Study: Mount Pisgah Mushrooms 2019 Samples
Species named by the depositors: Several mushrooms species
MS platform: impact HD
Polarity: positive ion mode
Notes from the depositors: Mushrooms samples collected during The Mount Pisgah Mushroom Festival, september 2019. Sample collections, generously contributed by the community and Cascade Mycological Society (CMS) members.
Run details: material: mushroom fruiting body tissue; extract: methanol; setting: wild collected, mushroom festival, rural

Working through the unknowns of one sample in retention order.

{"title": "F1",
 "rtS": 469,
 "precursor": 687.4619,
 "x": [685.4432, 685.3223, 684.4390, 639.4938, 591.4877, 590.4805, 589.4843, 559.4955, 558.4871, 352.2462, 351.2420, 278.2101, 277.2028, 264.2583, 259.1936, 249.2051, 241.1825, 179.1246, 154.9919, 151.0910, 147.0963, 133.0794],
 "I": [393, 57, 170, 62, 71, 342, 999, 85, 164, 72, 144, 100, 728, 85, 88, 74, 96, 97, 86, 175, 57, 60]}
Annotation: Neutral losses: H3PO4 to 589.4843.

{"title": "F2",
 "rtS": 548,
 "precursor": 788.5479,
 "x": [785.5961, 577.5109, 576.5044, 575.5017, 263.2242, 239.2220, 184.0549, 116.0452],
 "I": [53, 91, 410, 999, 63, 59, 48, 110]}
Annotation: Tentative composition C42H79NO10P+. Class: Glycerophospholipids. A better scan would help confirm this. Confidence 0.71.
Fragment ions: 575.5017 = C37H67O4+

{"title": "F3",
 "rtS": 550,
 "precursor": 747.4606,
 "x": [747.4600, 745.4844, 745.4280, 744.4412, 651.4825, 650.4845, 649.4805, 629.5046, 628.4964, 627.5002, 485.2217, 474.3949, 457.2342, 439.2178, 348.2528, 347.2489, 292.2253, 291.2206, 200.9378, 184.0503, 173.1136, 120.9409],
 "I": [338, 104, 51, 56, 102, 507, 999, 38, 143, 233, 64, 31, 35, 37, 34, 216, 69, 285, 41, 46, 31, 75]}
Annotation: A weak lead: PA 37:5;O, C40H69O9P, [M+Na]+. Confidence 0.58.
Fragment ions: 649.4805 = C40H66NaO5+; 650.4845 = C40H67NaO5+•; 747.4600 = C40H69NaO9P+ precursor
